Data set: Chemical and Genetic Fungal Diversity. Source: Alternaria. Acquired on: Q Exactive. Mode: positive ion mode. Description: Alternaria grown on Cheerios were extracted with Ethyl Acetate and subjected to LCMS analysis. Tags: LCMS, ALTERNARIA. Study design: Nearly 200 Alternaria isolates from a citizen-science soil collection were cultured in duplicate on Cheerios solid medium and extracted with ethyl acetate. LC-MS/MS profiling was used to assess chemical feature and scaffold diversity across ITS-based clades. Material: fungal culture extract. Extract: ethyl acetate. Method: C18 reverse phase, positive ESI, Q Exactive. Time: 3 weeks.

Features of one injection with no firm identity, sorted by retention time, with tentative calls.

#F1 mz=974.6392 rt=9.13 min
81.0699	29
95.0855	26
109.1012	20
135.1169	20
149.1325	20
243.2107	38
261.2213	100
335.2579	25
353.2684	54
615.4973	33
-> Fragments with one fitting formula: 149.1325 C11H17+, 109.1012 C8H13+, 95.0855 C7H11+, 81.0699 C6H9+.

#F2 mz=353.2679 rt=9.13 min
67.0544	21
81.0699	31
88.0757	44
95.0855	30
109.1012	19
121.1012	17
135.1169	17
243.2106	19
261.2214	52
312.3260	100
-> Ion formula C21H37O4+; adduct and structure open.
Peak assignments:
67.0544 C5H7+
81.0699 C6H9+
95.0855 C7H11+
109.1012 C8H13+
243.2106 C18H27+
261.2214 C18H29O+ (loss of C3H8O3)

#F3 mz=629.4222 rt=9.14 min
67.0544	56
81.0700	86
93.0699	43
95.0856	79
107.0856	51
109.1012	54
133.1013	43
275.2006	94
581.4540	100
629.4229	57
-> Best ion formula, uncertain: C32H62NaO10+. The call may need more than this one scan.
Possible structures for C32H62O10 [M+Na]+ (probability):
CCCCCCCCCCCCCCCCCC(=O)OCCOCCOCCOCCOCCOCCOCC(=O)O: 27%
none of these: 73%
Peak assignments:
67.0544 C5H7+
81.0700 C6H9+
93.0699 C7H9+
95.0856 C7H11+
107.0856 C8H11+
109.1012 C8H13+
275.2006 C18H27O2+
629.4229 C32H62NaO10+ precursor
